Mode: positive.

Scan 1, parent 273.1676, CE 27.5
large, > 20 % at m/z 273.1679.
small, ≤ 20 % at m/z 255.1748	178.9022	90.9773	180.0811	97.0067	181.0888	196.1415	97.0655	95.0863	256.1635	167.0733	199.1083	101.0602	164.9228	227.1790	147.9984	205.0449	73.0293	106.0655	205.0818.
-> Ion formula C12H26NaO5+; adduct and structure open. This ion alone may not settle the call. Retention time: 20.2 min.

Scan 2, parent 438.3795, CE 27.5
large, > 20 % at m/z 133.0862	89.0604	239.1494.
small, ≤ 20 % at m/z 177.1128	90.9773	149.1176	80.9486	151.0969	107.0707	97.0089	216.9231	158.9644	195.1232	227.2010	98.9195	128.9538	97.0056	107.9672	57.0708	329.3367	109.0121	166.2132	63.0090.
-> Ion C23H52NO6+, likely [M+NH4]+ of C23H48O6; structure open. Likely class: Organooxygen compounds. Retention time: 20.2 min.
Ranked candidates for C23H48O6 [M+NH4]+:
  2-[2-[2-[2-(2-tridecoxyethoxy)ethoxy]ethoxy]ethoxy]ethanol, CCCCCCCCCCCCCOCCOCCOCCOCCOCCO: 0.13
  CCCCCCCCCCCC(C)OCCOCCOCCOCCOCCO (in silico): 0.08
  CCCCCCCC(CCCCC)OCCOCCOCCOCCOCCO: 0.03
  other: 0.76
Fragment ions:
  107.0707: C4H11O3+
  149.1176: C7H17O3+
  151.0969: C6H15O4+
  195.1232: C8H19O5+
  227.2010: C14H27O2+
  239.1494: C10H23O6+

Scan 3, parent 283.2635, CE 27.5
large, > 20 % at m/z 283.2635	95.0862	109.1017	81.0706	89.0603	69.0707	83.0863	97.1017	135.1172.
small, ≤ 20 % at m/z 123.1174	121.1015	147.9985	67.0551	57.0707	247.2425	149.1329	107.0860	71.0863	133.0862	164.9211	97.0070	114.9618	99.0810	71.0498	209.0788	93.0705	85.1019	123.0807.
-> Ion C18H35O2+, likely [M+H]+ of C18H34O2; structure open. Retention time: 20.2 min.
Fragment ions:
  57.0707: C4H9+
  67.0551: C5H7+
  69.0707: C5H9+
  71.0498: C4H7O+
  71.0863: C5H11+
  81.0706: C6H9+
  83.0863: C6H11+
  85.1019: C6H13+
  93.0705: C7H9+
  95.0862: C7H11+
  97.1017: C7H13+
  99.0810: C6H11O+
  107.0860: C8H11+
  109.1017: C8H13+
  121.1015: C9H13+
  123.0807: C8H11O+
  123.1174: C9H15+
  135.1172: C10H15+
  149.1329: C11H17+
  247.2425: C18H31+ loss of 2 H2O
  283.2635: C18H35O2+ precursor

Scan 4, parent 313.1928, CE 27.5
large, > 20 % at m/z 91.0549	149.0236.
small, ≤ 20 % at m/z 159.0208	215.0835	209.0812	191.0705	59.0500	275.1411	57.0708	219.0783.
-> Low-mass fragments fit 91.0549 C7H7+. Formula candidates: C17H30O3P+ (score 0.19, explains 63%). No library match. The spectrum may be mixed. Retention time: 20.2 min.

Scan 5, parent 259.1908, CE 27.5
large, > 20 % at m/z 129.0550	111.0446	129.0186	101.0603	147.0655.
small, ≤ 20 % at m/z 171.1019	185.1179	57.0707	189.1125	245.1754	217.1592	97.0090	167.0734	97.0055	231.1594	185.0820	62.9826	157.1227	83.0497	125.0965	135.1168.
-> Ion C14H27O4+, likely [M+H]+ of C14H26O4; structure open. Likely class: Fatty Acyls. Retention time: 20.2 min.
Ranked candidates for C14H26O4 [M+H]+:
  Diisobutyl adipate, CC(C)COC(=O)CCCCC(=O)OCC(C)C: 0.30
  dibutyladipate, CCCCOC(=O)CCCCC(=O)OCCCC: 0.21
  other: 0.49
Fragment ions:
  57.0707: C4H9+
  101.0603: C5H9O2+
  111.0446: C6H7O2+
  129.0550: C6H9O3+
  147.0655: C6H11O4+
  171.1019: C9H15O3+ loss of C5H12O
  185.1179: C10H17O3+ loss of C4H10O
  189.1125: C9H17O4+ loss of C5H10
  245.1754: C13H25O4+ loss of CH2

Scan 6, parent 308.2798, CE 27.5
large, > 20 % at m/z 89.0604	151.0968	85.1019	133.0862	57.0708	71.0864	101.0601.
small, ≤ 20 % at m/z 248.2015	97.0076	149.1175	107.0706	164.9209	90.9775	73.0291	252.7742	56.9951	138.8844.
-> [M+NH4]+ of C16H34O4; a weak lead is 2-[2-(2-decoxyethoxy)ethoxy]ethanol, CCCCCCCCCCOCCOCCOCCO or something close to it. Likely class: Organooxygen compounds. Retention time: 20.2 min.
Ranked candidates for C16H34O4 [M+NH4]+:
  2-[2-(2-decoxyethoxy)ethoxy]ethanol, CCCCCCCCCCOCCOCCOCCO: 0.39
  2-[2-(2-decan-2-yloxyethoxy)ethoxy]ethanol, CCCCCCCCC(C)OCCOCCOCCO: 0.18
  other: 0.43
Fragment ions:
  57.0708: C4H9+
  71.0864: C5H11+
  73.0291: C3H5O2+
  85.1019: C6H13+
  101.0601: C5H9O2+
  107.0706: C4H11O3+
  149.1175: C7H17O3+
  151.0968: C6H15O4+

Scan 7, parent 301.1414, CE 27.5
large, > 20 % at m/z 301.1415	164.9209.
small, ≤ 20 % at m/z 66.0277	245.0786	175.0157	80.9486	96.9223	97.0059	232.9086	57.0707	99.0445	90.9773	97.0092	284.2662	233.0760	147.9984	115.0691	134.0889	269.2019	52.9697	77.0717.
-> Tentative composition C16H22NaO4+. This scan alone may not settle the call. Retention time: 20.2 min.

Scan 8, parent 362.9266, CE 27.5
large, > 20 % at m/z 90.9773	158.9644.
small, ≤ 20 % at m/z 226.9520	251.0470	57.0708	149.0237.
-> Reads as salt cluster ion (C5H5O10Na6+). Retention time: 20.2 min.

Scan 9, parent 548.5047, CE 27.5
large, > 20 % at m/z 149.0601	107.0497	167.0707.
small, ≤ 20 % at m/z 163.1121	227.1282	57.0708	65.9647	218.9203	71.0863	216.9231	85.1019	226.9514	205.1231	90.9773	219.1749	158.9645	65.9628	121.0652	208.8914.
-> [M+NH4]+ of C35H62O3; probably Irganox 1076, CCCCCCCCCCCCCCCCCCOC(=O)CCc1cc(C(C)(C)C)c(O)c(C(C)(C)C)c1 or a near isomer. Likely class: Fatty Acyls. Retention time: 20.2 min.
Ranked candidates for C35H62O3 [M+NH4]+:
  Irganox 1076, CCCCCCCCCCCCCCCCCCOC(=O)CCc1cc(C(C)(C)C)c(O)c(C(C)(C)C)c1: 0.83
  other: 0.17
Fragment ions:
  57.0708: C4H9+
  71.0863: C5H11+
  85.1019: C6H13+
  107.0497: C7H7O+
  149.0601: C9H9O2+
  163.1121: C11H15O+
  167.0707: C9H11O3+

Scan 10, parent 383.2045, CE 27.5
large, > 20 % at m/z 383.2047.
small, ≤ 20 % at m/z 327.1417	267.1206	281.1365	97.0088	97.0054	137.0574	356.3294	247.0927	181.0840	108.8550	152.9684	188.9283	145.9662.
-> [M+Na]+ of C18H32O7; best candidate, uncertain: Tributyl citrate, CCCCOC(=O)CC(O)(CC(=O)OCCCC)C(=O)OCCCC. Likely class: Carboxylic acids and derivatives. Retention time: 20.2 min.
Ranked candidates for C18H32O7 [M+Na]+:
  Tributyl citrate, CCCCOC(=O)CC(O)(CC(=O)OCCCC)C(=O)OCCCC: 0.62
  tris(2-methylpropyl) 2-hydroxypropane-1,2,3-tricarboxylate, CC(C)COC(=O)CC(O)(CC(=O)OCC(C)C)C(=O)OCC(C)C: 0.07
  other: 0.31
Fragment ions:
  137.0574: C6H10NaO2+
  181.0840: C8H14NaO3+
  267.1206: C12H20NaO5+
  281.1365: C13H22NaO5+
  327.1417: C14H24NaO7+ loss of C4H8
  383.2047: C18H32NaO7+ precursor

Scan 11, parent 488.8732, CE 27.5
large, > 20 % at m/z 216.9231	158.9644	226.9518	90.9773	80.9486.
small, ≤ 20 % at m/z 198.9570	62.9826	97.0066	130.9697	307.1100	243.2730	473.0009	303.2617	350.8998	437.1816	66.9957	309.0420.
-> Likely inorganic or metal-containing ion. Retention time: 20.2 min.

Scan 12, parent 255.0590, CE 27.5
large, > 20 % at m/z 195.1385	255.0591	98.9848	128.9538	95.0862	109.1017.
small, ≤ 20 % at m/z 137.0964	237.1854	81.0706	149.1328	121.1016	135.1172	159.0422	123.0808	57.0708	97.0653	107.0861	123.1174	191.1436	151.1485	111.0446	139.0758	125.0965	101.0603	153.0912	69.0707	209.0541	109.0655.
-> Low-mass fragments fit 101.0603 C5H9O2+. Formula: undetermined. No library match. The spectrum may be mixed. Retention time: 20.3 min.

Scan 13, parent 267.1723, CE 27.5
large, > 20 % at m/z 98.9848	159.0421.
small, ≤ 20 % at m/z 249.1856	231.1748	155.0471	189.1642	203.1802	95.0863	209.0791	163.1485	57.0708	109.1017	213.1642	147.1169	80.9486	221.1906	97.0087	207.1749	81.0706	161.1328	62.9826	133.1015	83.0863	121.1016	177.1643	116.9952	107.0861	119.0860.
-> Ion C12H28O4P+, likely [M+H]+ of C12H27O4P; structure open. This scan alone may not settle the call. The spectrum may be mixed. Retention time: 20.3 min.
Ranked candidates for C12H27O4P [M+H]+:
  Tributyl phosphate, CCCCOP(=O)(OCCCC)OCCCC: 0.23
  Triisobutyl phosphate, CC(C)COP(=O)(OCC(C)C)OCC(C)C: 0.06
  other: 0.71
Fragment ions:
  57.0708: C4H9+
  95.0863: C7H11+
  98.9848: H4O4P+
  109.1017: C8H13+
  147.1169: C11H15+
  155.0471: C4H12O4P+
  163.1485: C12H19+

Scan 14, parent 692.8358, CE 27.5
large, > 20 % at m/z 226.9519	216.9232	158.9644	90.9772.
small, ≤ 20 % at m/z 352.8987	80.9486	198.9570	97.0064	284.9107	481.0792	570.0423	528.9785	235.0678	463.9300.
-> Likely inorganic or metal-containing ion. Retention time: 20.3 min.

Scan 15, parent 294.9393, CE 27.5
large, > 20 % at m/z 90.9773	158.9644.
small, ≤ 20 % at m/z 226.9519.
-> Likely inorganic or metal-containing ion. Retention time: 20.3 min.

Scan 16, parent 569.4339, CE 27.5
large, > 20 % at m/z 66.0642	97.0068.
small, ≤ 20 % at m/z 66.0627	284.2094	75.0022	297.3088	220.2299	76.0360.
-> Ion formula C35H62KO3+; adduct and structure open. This ion alone may not settle the call. Much of the strong signal is not assigned to this ion. Retention time: 20.3 min.

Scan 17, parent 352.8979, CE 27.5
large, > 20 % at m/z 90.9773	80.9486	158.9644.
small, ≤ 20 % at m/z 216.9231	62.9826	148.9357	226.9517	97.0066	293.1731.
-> Likely inorganic or metal-containing ion. Retention time: 20.3 min.

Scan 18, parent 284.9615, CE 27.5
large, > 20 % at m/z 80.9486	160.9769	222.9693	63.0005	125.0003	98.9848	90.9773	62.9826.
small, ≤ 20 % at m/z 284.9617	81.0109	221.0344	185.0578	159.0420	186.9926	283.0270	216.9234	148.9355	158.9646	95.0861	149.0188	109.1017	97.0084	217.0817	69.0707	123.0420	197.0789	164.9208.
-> [M+H]+ of C6H12Cl3O4P: Tris(2-chloroethyl) phosphate, O=P(OCCCl)(OCCCl)OCCCl. The spectrum may be mixed. Retention time: 20.3 min.

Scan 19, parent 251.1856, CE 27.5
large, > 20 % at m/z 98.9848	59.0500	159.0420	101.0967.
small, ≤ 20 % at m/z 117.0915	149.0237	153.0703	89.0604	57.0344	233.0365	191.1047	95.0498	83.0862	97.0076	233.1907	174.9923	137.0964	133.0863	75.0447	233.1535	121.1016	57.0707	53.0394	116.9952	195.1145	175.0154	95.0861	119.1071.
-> Ion C12H27O5+, likely [M+H]+ of C12H26O5; structure open. The spectrum may be mixed. Retention time: 20.3 min.

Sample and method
Organism or sample type: Homo sapiens
Instrument: Thermo Q Exactive Orbitrap
Extract: ACN phase
Time: day 12
Method: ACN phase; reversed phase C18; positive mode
Strain: TERT-hWA
Material: Adipocyte spheroids
Treatment: adipogenic differentiation cocktail
Title: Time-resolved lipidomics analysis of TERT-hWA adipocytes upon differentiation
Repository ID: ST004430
